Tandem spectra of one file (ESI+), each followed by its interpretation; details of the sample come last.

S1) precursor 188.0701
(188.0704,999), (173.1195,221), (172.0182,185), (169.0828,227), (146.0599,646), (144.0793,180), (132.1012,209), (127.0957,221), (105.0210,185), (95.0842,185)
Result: Composition C11H10NO2+; not identified further. It comes off at 1.1 min.

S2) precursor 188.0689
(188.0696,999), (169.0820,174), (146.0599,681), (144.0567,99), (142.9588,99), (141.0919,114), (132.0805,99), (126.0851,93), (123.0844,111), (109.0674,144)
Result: Tentative composition C11H10NO2+. It comes off at 1.1 min.

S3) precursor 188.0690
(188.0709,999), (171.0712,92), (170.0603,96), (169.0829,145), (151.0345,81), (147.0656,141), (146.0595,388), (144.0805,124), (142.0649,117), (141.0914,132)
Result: Composition C11H10NO2+; not identified further. It comes off at 1.2 min.

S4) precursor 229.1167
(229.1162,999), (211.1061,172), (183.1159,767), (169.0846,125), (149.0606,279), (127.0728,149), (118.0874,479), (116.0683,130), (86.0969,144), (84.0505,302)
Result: Tentative composition C10H17N2O4+. A better scan would help confirm this. It comes off at 1.3 min.

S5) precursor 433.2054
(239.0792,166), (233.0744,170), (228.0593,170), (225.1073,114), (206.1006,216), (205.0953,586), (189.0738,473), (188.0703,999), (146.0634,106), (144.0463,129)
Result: Ion C21H29N4O6+, likely [M+H]+ of C21H28N4O6; structure open. A better scan would help confirm this. Confidence 0.78. It comes off at 1.3 min.
Peak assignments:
144.0463 C9H6NO+
188.0703 C11H10NO2+
225.1073 C7H17N2O6+
228.0593 C8H10N3O5+
233.0744 C8H13N2O6+

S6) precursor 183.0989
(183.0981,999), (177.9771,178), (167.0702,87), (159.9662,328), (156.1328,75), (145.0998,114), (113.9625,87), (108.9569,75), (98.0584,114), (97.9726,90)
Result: Likely inorganic or metal-containing ion. A better scan would help confirm this. Confidence 0.77. It comes off at 1.3 min.

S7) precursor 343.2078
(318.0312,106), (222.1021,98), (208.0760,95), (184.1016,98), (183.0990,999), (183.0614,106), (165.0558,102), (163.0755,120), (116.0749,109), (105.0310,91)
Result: Composition C16H32NaO6+; not identified further. A better scan would help confirm this. Confidence 0.95. It comes off at 1.3 min.
Peak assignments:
163.0755 C10H11O2+
183.0614 C7H12NaO4+
183.0990 C8H16NaO3+

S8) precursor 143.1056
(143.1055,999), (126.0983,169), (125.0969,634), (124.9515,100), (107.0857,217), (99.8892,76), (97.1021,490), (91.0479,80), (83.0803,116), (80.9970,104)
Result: Ion C8H15O2+, likely [M+H]+ of C8H14O2; structure open. A better scan would help confirm this. Confidence 0.90. It comes off at 1.4 min.
Ranked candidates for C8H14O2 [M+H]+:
CCCC1CCCC(=O)O1: 0.29
4,5,6-trimethyloxan-2-one, CC1CC(=O)OC(C)C1C: 0.05
4-(2-methylpropyl)oxolan-2-one, CC(C)CC1COC(=O)C1: 0.05
gamma-Octanolactone, CCCCC1CCC(=O)O1: 0.04
not listed: 0.57
Peak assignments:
97.1021 C7H13+ (loss of CH2O2)
107.0857 C8H11+ (loss of 2 H2O)
125.0969 C8H13O+ (loss of H2O)
143.1055 C8H15O2+ precursor

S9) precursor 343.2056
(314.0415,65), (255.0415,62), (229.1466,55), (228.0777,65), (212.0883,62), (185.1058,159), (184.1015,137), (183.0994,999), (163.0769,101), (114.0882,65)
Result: Tentative composition C16H32NaO6+. A better scan would help confirm this. Confidence 0.84. It comes off at 1.4 min.
Peak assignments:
163.0769 C10H11O2+
183.0994 C8H16NaO3+

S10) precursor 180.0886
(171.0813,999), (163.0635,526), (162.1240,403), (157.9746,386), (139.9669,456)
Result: Tentative composition C7H10N5O+. Much of the strong signal is not assigned to this ion. It comes off at 1.5 min.

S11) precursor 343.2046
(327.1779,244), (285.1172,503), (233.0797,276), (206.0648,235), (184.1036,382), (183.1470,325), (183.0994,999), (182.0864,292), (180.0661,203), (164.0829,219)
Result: Tentative composition C16H32NaO6+. A better scan would help confirm this. Much of the strong signal is not assigned to this ion. It comes off at 1.5 min.

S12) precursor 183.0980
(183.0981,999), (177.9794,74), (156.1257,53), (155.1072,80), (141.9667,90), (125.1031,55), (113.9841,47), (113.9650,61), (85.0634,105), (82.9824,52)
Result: Tentative composition C8H16NaO3+. A better scan would help confirm this. It comes off at 1.6 min.

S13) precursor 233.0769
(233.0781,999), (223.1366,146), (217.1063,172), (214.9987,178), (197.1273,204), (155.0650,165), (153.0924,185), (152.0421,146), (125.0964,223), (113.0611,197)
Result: Tentative composition C11H14NaO4+. This ion alone may not settle the call. It comes off at 1.6 min.

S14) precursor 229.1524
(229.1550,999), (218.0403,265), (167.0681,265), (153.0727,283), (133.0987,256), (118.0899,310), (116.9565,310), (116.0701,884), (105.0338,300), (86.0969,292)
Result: Tentative composition C11H21N2O3+. A better scan would help confirm this. It comes off at 1.6 min.

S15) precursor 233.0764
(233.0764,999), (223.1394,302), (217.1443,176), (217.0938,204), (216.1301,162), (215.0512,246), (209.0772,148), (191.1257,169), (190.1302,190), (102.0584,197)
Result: Tentative composition C11H14NaO4+. This ion alone may not settle the call. Much of the strong signal is not assigned to this ion. It comes off at 1.6 min.

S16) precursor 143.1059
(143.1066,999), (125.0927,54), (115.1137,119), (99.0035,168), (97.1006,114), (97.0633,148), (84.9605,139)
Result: Ion C8H15O2+, likely [M+H]+ of C8H14O2; structure open. Confidence 0.93. It comes off at 1.6 min.
Ranked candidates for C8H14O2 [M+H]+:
ethyl 2-hexenoate, CCCC=CC(=O)OCC: 0.43
Cyclohexylacetic acid, O=C(O)CC1CCCCC1: 0.06
Ethyl 5-hexenoate, C=CCCCC(=O)OCC: 0.06
not listed: 0.45
Peak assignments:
97.0633 C6H9O+ (loss of C2H6O)
97.1006 C7H13+ (loss of CH2O2)
115.1137 C7H15O+ (loss of CO)
143.1066 C8H15O2+ precursor

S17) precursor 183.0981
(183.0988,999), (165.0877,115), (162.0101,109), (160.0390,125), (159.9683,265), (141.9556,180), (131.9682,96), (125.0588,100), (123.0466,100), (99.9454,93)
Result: Tentative composition C8H16NaO3+. A better scan would help confirm this. It comes off at 1.6 min.

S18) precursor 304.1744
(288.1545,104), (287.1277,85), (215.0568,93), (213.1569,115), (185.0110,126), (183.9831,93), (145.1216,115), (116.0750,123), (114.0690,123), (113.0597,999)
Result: Ranked ion formulas (unconfirmed): C14H26NO6+, score 0.27. It comes off at 1.6 min.

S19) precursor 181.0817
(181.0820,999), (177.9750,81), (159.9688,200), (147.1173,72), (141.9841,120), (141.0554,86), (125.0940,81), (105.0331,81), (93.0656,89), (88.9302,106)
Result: Tentative composition C8H14NaO3+. This ion alone may not settle the call. It comes off at 1.7 min.

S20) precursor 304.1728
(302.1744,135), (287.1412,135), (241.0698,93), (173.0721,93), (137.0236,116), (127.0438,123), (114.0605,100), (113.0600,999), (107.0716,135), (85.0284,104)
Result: Tentative composition C14H26NO6+. The call may need more than this one scan. Confidence 0.72. It comes off at 1.7 min.
Peak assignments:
85.0284 C4H5O2+
107.0716 C4H11O3+
113.0600 C6H9O2+
137.0236 C7H5O3+

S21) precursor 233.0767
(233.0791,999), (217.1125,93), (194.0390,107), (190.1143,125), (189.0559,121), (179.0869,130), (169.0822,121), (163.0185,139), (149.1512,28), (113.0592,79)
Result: Tentative composition C11H14NaO4+. This ion alone may not settle the call. It comes off at 1.8 min.

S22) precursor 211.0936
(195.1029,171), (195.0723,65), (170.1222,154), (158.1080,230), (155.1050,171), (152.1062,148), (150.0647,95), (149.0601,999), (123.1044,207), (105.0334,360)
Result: [M+H]+ of C11H14O4; best candidate, uncertain: 2-(2-Hydroxyethoxy)ethyl benzoate, O=C(OCCOCCO)c1ccccc1. Likely class: Benzene and substituted derivatives. A better scan would help confirm this. Confidence 0.65. It comes off at 1.8 min.
Ranked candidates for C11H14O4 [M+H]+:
2-(2-Hydroxyethoxy)ethyl benzoate, O=C(OCCOCCO)c1ccccc1: 0.65
not listed: 0.35
Peak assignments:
105.0334 C7H5O+
149.0601 C9H9O2+ (loss of C2H6O2)
155.1050 C9H15O2+ (loss of C2O2)

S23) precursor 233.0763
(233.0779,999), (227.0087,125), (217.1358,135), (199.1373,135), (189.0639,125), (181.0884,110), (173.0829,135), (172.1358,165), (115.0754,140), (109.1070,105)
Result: Tentative composition C11H14NaO4+. This ion alone may not settle the call. It comes off at 1.8 min.

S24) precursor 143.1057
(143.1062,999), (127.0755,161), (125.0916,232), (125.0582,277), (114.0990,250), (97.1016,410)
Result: Ion C8H15O2+, likely [M+H]+ of C8H14O2; structure open. It comes off at 1.8 min.

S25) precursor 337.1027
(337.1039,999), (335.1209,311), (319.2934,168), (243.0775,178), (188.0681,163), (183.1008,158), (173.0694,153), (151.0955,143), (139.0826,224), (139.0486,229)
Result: Tentative composition C18H18NaO5+. This ion alone may not settle the call. It comes off at 1.8 min.

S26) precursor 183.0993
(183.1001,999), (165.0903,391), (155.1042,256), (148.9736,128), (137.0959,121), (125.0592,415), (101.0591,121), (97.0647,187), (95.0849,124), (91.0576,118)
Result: Tentative composition C10H15O3+. Confidence 0.81. It comes off at 1.9 min.
Peak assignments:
95.0849 C7H11+ (loss of C3H4O3)
97.0647 C6H9O+ (loss of C4H6O2)
101.0591 C5H9O2+ (loss of C5H6O)
125.0592 C7H9O2+ (loss of C3H6O)
137.0959 C9H13O+ (loss of CH2O2)
165.0903 C10H13O2+ (loss of H2O)
183.1001 C10H15O3+ precursor

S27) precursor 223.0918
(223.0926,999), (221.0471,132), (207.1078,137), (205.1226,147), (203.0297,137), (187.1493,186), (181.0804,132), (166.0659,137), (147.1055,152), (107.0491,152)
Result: Tentative composition C10H16NaO4+. A better scan would help confirm this. It comes off at 1.9 min.

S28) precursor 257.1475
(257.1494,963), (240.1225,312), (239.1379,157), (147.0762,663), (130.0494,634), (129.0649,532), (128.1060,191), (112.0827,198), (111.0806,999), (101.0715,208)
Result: Ion C12H21N2O4+, likely [M+H]+ of C12H20N2O4; structure open. Likely class: Carboxylic acids and derivatives. Confidence 0.71. It comes off at 1.9 min.
Ranked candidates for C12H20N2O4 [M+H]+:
N(2)-[(2E)-3-methylhex-2-enoyl]-glutamine, CCCC(C)=CC(=O)NC(CCC(N)=O)C(=O)O: 0.17
5-amino-2-(hept-2-enoylamino)-5-oxopentanoic acid, CCCCC=CC(=O)NC(CCC(N)=O)C(=O)O (in silico): 0.06
not listed: 0.77
Peak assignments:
101.0715 C4H9N2O+
111.0806 C7H11O+
128.1060 C7H14NO+
129.0649 C5H9N2O2+
130.0494 C5H8NO3+
147.0762 C5H11N2O3+
239.1379 C12H19N2O3+ (loss of H2O)
240.1225 C12H18NO4+ (loss of NH3)
257.1494 C12H21N2O4+ precursor

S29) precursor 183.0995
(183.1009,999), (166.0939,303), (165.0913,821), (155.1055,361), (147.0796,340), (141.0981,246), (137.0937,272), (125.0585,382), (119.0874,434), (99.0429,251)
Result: Tentative composition C10H15O3+. It comes off at 1.9 min.

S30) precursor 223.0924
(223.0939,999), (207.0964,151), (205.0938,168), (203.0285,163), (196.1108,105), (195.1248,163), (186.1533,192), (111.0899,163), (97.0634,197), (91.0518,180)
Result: Tentative composition C10H16NaO4+. A better scan would help confirm this. It comes off at 2.0 min.

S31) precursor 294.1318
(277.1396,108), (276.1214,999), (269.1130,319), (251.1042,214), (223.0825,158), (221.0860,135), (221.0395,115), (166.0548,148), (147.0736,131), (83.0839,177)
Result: Tentative composition C15H20NO5+. A better scan would help confirm this. Confidence 0.75. It comes off at 2.0 min.
Peak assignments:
83.0839 C6H11+
276.1214 C15H18NO4+ (loss of H2O)

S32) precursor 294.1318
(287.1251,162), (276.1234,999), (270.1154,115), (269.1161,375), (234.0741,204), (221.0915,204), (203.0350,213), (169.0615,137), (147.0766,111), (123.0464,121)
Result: Tentative composition C15H20NO5+. A better scan would help confirm this. Much of the strong signal is not assigned to this ion. It comes off at 2.0 min.

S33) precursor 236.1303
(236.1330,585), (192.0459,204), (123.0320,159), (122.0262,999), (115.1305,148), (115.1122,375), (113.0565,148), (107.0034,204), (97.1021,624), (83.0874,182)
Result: Ion C10H22NO3S+, likely [M+H]+ of C10H21NO3S; structure open. Likely class: Carboxylic acids and derivatives. A better scan would help confirm this. Confidence 0.92. It comes off at 2.0 min.
Ranked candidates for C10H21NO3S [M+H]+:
S-(1-hydroxy-3-methylhexan-3-yl)-cysteine, CCCC(C)(CCO)SCC(N)C(=O)O: 0.37
not listed: 0.63
Peak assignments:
83.0874 C6H11+
97.1021 C7H13+
115.1122 C7H15O+
122.0262 C3H8NO2S+
236.1330 C10H22NO3S+ precursor

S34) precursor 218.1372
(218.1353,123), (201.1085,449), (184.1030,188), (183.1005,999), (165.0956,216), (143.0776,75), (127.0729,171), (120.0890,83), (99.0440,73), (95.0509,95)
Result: Composition C10H20NO4+; not identified further. A better scan would help confirm this. It comes off at 2.0 min.

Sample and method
Organism: Homo sapiens
Instrument: maXis
Study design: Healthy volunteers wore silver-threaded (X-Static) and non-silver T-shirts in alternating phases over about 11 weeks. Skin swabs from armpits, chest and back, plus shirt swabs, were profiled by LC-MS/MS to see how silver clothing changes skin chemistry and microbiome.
Clinical group: healthy
Material: skin swab, armpit
Method: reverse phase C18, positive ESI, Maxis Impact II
Time: Week 3
Dataset: Lululemon clothes study
